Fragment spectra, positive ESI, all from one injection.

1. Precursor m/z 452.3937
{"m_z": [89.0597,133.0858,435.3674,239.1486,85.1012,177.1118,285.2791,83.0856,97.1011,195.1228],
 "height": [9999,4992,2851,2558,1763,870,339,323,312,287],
 "label": ["","","C24H51O6+ (NH3 lost)","C10H23O6+","C6H13+","","","","",""]}
Identity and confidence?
[M+NH4]+ of C24H50O6; probably CCCCCCCCCCCCCCOCCOCCOCCOCCOCCO or a near isomer. Class: Organooxygen compounds. (p = 0.73). Elutes at 7.3 min.
Candidates for C24H50O6 [M+NH4]+, with the chance of each: CCCCCCCCCCCCCCOCCOCCOCCOCCOCCO: 73% | other: 27%

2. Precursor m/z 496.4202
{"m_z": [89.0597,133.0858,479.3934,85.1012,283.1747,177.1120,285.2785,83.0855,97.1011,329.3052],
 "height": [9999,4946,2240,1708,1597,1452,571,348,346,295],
 "label": ["","","C26H55O7+ (NH3 lost)","C6H13+","C12H27O7+","","","","",""]}
Annotation?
Tentatively 3,6,9,12,15,18-Hexaoxadotriacontan-1-ol, CCCCCCCCCCCCCCOCCOCCOCCOCCOCCOCCO or a related isomer (C26H54O7, [M+NH4]+). Class: Organooxygen compounds. (p = 0.59). Elutes at 7.3 min.
Candidates for C26H54O7 [M+NH4]+, with the chance of each: 3,6,9,12,15,18-Hexaoxadotriacontan-1-ol, CCCCCCCCCCCCCCOCCOCCOCCOCCOCCOCCO: 59% | other: 41%

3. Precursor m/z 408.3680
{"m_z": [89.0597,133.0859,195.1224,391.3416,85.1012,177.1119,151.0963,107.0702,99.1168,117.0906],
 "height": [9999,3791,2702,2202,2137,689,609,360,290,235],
 "label": ["","","C8H19O5+","C22H47O5+ (NH3 lost)","C6H13+","","C6H15O4+","","",""]}
What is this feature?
Tentatively 2-[2-[2-(2-tetradecoxyethoxy)ethoxy]ethoxy]ethanol, CCCCCCCCCCCCCCOCCOCCOCCOCCO or a related isomer (C22H46O5, [M+NH4]+). Class: Organooxygen compounds. (p = 0.68). Elutes at 7.3 min.
Candidates for C22H46O5 [M+NH4]+, with the chance of each: 2-[2-[2-(2-tetradecoxyethoxy)ethoxy]ethoxy]ethanol, CCCCCCCCCCCCCCOCCOCCOCCOCCO: 68% | other: 32%

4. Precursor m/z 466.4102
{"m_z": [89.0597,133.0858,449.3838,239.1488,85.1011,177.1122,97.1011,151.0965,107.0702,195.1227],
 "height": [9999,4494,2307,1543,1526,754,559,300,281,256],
 "label": ["","","C25H53O6+ (NH3 lost)","C10H23O6+","C6H13+","","C7H13+","","",""]}
Identity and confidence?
Tentatively CCCCCCCCCCCCCCCOCCOCCOCCOCCOCCO or a related isomer (C25H52O6, [M+NH4]+). Class: Organooxygen compounds. (p = 0.54). Elutes at 7.3 min.
Candidates for C25H52O6 [M+NH4]+, with the chance of each: CCCCCCCCCCCCCCCOCCOCCOCCOCCOCCO: 54% | other: 46%

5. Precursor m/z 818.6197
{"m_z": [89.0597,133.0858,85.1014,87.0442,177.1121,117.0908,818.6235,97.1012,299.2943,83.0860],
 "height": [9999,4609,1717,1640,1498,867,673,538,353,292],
 "label": ["C4H9O2+","C6H13O3+","C6H13+","C4H7O2+","C8H17O4+","C6H13O2+","precursor","C7H13+","",""]}
What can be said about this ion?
Tentatively CCCCCCCCCCCCCCCOCCOCCOCCOCCOCCOCCOCCOCCOCCOCCOCCOCCOCCO or a related isomer (C41H84O14, [M+NH4]+). (p = 0.50). Elutes at 7.4 min.
Candidates for C41H84O14 [M+NH4]+, with the chance of each: CCCCCCCCCCCCCCCOCCOCCOCCOCCOCCOCCOCCOCCOCCOCCOCCOCCOCCO: 50% | other: 50%

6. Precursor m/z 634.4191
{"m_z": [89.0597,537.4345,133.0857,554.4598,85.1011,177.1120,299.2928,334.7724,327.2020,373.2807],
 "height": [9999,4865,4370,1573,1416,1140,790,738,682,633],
 "label": ["C4H9O2+","C29H61O8+ (H3NO3S lost)","C6H13O3+","","C6H13+","C8H17O4+","","","C14H31O8+",""]}
Annotation?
Likely formula C29H60O11S ([M+NH4]+, ion C29H64NO11S+). (p = 0.83). Elutes at 7.4 min.
Candidates for C29H60O11S [M+NH4]+, with the chance of each: CCCCCCCCCCCCCCCOCCOCCOCCOCCOCCOCCOCCOS(=O)(=O)O (in silico): 15% | other: 85%

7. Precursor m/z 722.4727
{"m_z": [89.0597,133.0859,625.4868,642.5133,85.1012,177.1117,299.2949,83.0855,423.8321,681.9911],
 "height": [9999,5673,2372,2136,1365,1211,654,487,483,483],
 "label": ["","","","","C6H13+","","C19H39O2+","C6H11+","",""]}
Which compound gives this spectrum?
Best ion formula, uncertain: C38H70NNaO8P+. This ion alone may not settle the call. (p = 0.60). Elutes at 7.4 min.

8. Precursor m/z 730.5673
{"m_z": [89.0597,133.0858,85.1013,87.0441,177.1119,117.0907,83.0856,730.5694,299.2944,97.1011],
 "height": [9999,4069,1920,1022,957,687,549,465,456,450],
 "label": ["C4H9O2+","C6H13O3+","C6H13+","C4H7O2+","C8H17O4+","C6H13O2+","C6H11+","precursor","C19H39O2+","C7H13+"]}
What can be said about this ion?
Tentatively CCCCCCCCCCCCCCCOCCOCCOCCOCCOCCOCCOCCOCCOCCOCCOCCO or a related isomer (C37H76O12, [M+NH4]+). Class: Organooxygen compounds. (p = 0.52). Elutes at 7.4 min.
Candidates for C37H76O12 [M+NH4]+, with the chance of each: CCCCCCCCCCCCCCCOCCOCCOCCOCCOCCOCCOCCOCCOCCOCCOCCO: 41% | other: 59%

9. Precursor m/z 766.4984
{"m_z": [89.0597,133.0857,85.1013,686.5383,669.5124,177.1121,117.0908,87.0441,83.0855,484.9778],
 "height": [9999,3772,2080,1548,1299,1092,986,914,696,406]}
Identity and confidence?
Low-mass fragments fit 133.0857 C6H13O3+, 117.0908 C6H13O2+, 89.0597 C4H9O2+, 87.0441 C4H7O2+, 85.1013 C6H13+, 83.0855 C6H11+. Elutes at 7.5 min.

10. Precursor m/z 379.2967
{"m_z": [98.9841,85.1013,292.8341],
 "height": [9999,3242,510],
 "label": ["H4O4P+","C6H13+",""]}
Best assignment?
Likely formula C20H43O4P ([M+H]+, ion C20H44O4P+). Class: Organic phosphoric acids and derivatives. (p = 0.76). Elutes at 7.5 min.
Candidates for C20H43O4P [M+H]+, with the chance of each: didecyl hydrogen phosphate, CCCCCCCCCCOP(=O)(O)OCCCCCCCCCC: 16% | icosyl dihydrogen phosphate, CCCCCCCCCCCCCCCCCCCCOP(=O)(O)O: 6% | bis(3,7-dimethyloctyl) hydrogen phosphate, CC(C)CCCC(C)CCOP(=O)(O)OCCC(C)CCCC(C)C: 6% | butan-2-yl hexadecyl hydrogen phosphate, CCCCCCCCCCCCCCCCOP(=O)(O)OC(C)CC: 4% | tert-butyl hexadecyl hydrogen phosphate, CCCCCCCCCCCCCCCCOP(=O)(O)OC(C)(C)C: 4% | other: 64%

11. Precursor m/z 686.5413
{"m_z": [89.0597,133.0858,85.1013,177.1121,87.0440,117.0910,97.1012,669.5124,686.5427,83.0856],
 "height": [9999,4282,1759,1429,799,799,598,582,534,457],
 "label": ["C4H9O2+","C6H13O3+","C6H13+","C8H17O4+","C4H7O2+","C6H13O2+","C7H13+","C35H73O11+ (NH3 lost)","precursor","C6H11+"]}
Identity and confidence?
Tentatively CCCCCCCCCCCCCCCOCCOCCOCCOCCOCCOCCOCCOCCOCCOCCO or a related isomer (C35H72O11, [M+NH4]+). Class: Organooxygen compounds. (p = 0.63). Elutes at 7.5 min.
Candidates for C35H72O11 [M+NH4]+, with the chance of each: CCCCCCCCCCCCCCCOCCOCCOCCOCCOCCOCCOCCOCCOCCOCCO: 63% | other: 37%

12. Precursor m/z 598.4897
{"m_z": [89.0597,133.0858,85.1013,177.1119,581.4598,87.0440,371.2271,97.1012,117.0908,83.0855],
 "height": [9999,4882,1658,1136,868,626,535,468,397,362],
 "label": ["","","C6H13+","","C31H65O9+ (NH3 lost)","C4H7O2+","C16H35O9+","C7H13+","",""]}
What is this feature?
Tentatively CCCCCCCCCCCCCCCOCCOCCOCCOCCOCCOCCOCCOCCO or a related isomer (C31H64O9, [M+NH4]+). Class: Organooxygen compounds. (p = 0.68). Elutes at 7.5 min.
Candidates for C31H64O9 [M+NH4]+, with the chance of each: CCCCCCCCCCCCCCCOCCOCCOCCOCCOCCOCCOCCOCCO: 68% | other: 32%

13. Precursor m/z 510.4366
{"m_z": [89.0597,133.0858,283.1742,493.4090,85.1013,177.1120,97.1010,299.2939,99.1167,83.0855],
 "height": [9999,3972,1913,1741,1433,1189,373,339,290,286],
 "label": ["","","C12H27O7+","C27H57O7+ (NH3 lost)","C6H13+","","","","",""]}
What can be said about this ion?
Tentatively CCCCCCCCCCCCCCCOCCOCCOCCOCCOCCOCCO or a related isomer (C27H56O7, [M+NH4]+). Class: Organooxygen compounds. (p = 0.50). Elutes at 7.6 min.
Candidates for C27H56O7 [M+NH4]+, with the chance of each: CCCCCCCCCCCCCCCOCCOCCOCCOCCOCCOCCO: 50% | other: 50%

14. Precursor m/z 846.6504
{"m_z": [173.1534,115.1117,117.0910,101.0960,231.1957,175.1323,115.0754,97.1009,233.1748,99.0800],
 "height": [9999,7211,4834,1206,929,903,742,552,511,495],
 "label": ["C10H21O2+","C7H15O+","C6H13O2+","C6H13O+","C13H27O3+","C9H19O3+","C6H11O2+","C7H13+","C12H25O4+","C6H11O+"]}
Best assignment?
Likely formula C43H88O14 ([M+NH4]+, ion C43H92NO14+). Class: Organooxygen compounds. (p = 0.84). Elutes at 7.6 min.
Candidates for C43H88O14 [M+NH4]+, with the chance of each: CCCCOCC(C)OCC(C)OCC(C)OCC(C)OCC(C)OCC(C)OCC(C)OCC(C)OCC(C)OCC(C)OCC(C)OCC(C)OCC(C)O (in silico): 17% | CCCCOC(C)COC(C)COC(C)COC(C)COC(C)COC(C)COC(C)COC(C)COC(C)COC(C)COC(C)COC(C)COC(C)CO: 9% | other: 74%

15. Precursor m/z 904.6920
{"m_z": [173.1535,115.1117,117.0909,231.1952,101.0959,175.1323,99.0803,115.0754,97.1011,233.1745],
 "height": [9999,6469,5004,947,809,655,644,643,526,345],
 "label": ["C10H21O2+","C7H15O+","C6H13O2+","C13H27O3+","C6H13O+","C9H19O3+","C6H11O+","C6H11O2+","C7H13+",""]}
What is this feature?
Best ion formula, uncertain: C46H98NO15+. Class: Organooxygen compounds. (p = 0.66). Elutes at 7.8 min.
Candidates for C46H94O15 [M+NH4]+, with the chance of each: CCCCOCC(C)OCC(C)OCC(C)OCC(C)OCC(C)OCC(C)OCC(C)OCC(C)OCC(C)OCC(C)OCC(C)OCC(C)OCC(C)OCC(C)O: 43% | CCCCOC(C)COC(C)COC(C)COC(C)COC(C)COC(C)COC(C)COC(C)COC(C)COC(C)COC(C)COC(C)COC(C)COC(C)CO: 9% | other: 48%

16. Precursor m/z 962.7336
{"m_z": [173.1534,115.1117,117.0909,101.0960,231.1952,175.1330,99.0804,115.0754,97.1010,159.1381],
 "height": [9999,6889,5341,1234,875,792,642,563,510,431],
 "label": ["C10H21O2+","C7H15O+","C6H13O2+","C6H13O+","C13H27O3+","C9H19O3+","C6H11O+","C6H11O2+","C7H13+","C9H19O2+"]}
Which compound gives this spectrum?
Best ion formula, uncertain: C49H104NO16+. (p = 0.50). Elutes at 8.0 min.
Candidates for C49H100O16 [M+NH4]+, with the chance of each: CCCCOCC(C)OCC(C)OCC(C)OCC(C)OCC(C)OCC(C)OCC(C)OCC(C)OCC(C)OCC(C)OCC(C)OCC(C)OCC(C)OCC(C)OCC(C)O (in silico): 13% | other: 87%

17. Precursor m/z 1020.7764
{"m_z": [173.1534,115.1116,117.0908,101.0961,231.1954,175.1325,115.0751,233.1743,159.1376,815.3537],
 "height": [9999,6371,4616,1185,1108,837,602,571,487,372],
 "label": ["C10H21O2+","C7H15O+","C6H13O2+","C6H13O+","C13H27O3+","C9H19O3+","C6H11O2+","C12H25O4+","C9H19O2+",""]}
Which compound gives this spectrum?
Best ion formula, uncertain: C52H110NO17+. (p = 0.64). Elutes at 8.1 min.
Candidates for C52H106O17 [M+NH4]+, with the chance of each: CCCCOCC(C)OCC(C)OCC(C)OCC(C)OCC(C)OCC(C)OCC(C)OCC(C)OCC(C)OCC(C)OCC(C)OCC(C)OCC(C)OCC(C)OCC(C)OCC(C)O: 48% | other: 52%

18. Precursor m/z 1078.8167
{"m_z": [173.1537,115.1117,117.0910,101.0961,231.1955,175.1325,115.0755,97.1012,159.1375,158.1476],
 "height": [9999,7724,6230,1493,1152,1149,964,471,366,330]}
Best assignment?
Low-mass fragments fit 173.1537 C10H21O2+, 117.0910 C6H13O2+, 115.1117 C7H15O+, 115.0755 C6H11O2+, 101.0961 C6H13O+. Elutes at 8.3 min.

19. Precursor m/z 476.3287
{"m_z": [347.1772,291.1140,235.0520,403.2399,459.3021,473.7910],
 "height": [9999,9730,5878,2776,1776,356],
 "label": ["C20H28O3P+","C16H20O3P+","C12H12O3P+","C24H36O3P+ (C4H11N lost)","C28H44O3P+ (NH3 lost)",""]}
Best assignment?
Tentatively bis(2,4-ditert-butylphenyl) hydrogen phosphite, CC(C)(C)c1ccc(OP(O)Oc2ccc(C(C)(C)C)cc2C(C)(C)C)c(C(C)(C)C)c1 (C28H43O3P, [M+NH4]+). Class: Benzene and substituted derivatives. (p = 0.57). Elutes at 8.4 min.
Candidates for C28H43O3P [M+NH4]+, with the chance of each: bis(2,4-ditert-butylphenyl) hydrogen phosphite, CC(C)(C)c1ccc(OP(O)Oc2ccc(C(C)(C)C)cc2C(C)(C)C)c(C(C)(C)C)c1: 57% | other: 43%

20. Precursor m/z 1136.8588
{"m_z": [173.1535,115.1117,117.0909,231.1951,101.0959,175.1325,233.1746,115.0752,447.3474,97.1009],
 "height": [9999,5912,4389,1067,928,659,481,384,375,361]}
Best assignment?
Low-mass fragments fit 173.1535 C10H21O2+, 117.0909 C6H13O2+, 115.1117 C7H15O+, 101.0959 C6H13O+. Elutes at 8.5 min.

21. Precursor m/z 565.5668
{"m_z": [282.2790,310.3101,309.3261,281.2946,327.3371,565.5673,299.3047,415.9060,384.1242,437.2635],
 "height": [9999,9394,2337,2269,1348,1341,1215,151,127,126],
 "label": ["C18H36NO+","C20H40NO+","C20H41N2+","C18H37N2+","C20H43N2O+","precursor","C18H39N2O+","","",""]}
Best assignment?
[M+H]+ of C36H72N2O2; probably N-[2-(hexadecanoylamino)ethyl]octadecanamide, CCCCCCCCCCCCCCCCCC(=O)NCCNC(=O)CCCCCCCCCCCCCCC or a near isomer. Class: Fatty Acyls. (p = 0.73). Elutes at 8.7 min.
Candidates for C36H72N2O2 [M+H]+, with the chance of each: N-[2-(hexadecanoylamino)ethyl]octadecanamide, CCCCCCCCCCCCCCCCCC(=O)NCCNC(=O)CCCCCCCCCCCCCCC: 73% | other: 27%

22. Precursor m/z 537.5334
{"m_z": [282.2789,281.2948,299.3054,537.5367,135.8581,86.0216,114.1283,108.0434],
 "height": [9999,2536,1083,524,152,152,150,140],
 "label": ["C18H36NO+","C18H37N2+","C18H39N2O+","precursor","","","",""]}
What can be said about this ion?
[M+H]+ of C34H68N2O2; probably N-[2-(hexadecanoylamino)ethyl]hexadecanamide, CCCCCCCCCCCCCCCC(=O)NCCNC(=O)CCCCCCCCCCCCCCC or a near isomer. Class: Fatty Acyls. (p = 0.73). Elutes at 9.0 min.
Candidates for C34H68N2O2 [M+H]+, with the chance of each: N-[2-(hexadecanoylamino)ethyl]hexadecanamide, CCCCCCCCCCCCCCCC(=O)NCCNC(=O)CCCCCCCCCCCCCCC: 73% | 2-hexyl-N-[2-(2-hexyldecanoylamino)ethyl]decanamide, CCCCCCCCC(CCCCCC)C(=O)NCCNC(=O)C(CCCCCC)CCCCCCCC: 4% | other: 23%

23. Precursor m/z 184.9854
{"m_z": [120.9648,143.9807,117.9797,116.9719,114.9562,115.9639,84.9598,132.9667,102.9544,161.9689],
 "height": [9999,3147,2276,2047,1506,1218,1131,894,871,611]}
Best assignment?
Likely inorganic or metal-containing ion. A better scan would help confirm this. (p = 0.78). Elutes at 9.7 min.

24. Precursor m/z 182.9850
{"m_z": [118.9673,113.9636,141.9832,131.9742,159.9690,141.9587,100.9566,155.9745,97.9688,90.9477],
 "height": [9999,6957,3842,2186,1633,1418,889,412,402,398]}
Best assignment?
Likely inorganic or metal-containing ion. (p = 0.80). Elutes at 9.8 min.

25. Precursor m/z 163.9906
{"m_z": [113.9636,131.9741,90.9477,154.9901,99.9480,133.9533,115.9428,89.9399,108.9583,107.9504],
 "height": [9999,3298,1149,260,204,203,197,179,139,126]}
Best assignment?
Likely inorganic or metal-containing ion. (p = 0.80). Elutes at 9.8 min.

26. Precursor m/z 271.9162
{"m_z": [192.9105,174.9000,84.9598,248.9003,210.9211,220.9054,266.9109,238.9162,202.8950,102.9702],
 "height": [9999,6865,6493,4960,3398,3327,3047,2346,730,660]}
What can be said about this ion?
Likely inorganic or metal-containing ion. (p = 0.80). Elutes at 9.8 min.

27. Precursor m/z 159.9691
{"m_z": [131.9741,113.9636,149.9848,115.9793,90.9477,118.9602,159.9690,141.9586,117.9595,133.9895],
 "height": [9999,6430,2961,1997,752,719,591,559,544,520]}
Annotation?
Likely inorganic or metal-containing ion. (p = 0.80). Elutes at 9.8 min.

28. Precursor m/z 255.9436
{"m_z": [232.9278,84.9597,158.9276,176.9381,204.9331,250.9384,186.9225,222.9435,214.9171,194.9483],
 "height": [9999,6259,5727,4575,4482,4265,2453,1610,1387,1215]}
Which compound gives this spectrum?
Likely inorganic or metal-containing ion. (p = 0.80). Elutes at 9.8 min.

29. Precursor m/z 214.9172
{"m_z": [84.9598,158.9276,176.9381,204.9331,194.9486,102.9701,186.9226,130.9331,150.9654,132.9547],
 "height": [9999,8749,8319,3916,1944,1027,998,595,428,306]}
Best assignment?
Likely inorganic or metal-containing ion. (p = 0.80). Elutes at 9.8 min.

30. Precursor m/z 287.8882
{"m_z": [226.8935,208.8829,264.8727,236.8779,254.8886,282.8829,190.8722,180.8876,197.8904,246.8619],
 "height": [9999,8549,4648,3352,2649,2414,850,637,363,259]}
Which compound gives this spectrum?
Likely inorganic or metal-containing ion. (p = 0.80). Elutes at 9.8 min.

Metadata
Organism listed for the study: Homo sapiens
Instrument: Q Exactive
Preparation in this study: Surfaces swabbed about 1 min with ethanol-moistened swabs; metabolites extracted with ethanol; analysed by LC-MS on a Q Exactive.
Extract: ethanol
Material: surface swab
Setting: house
Data set: Homechem LCMS data
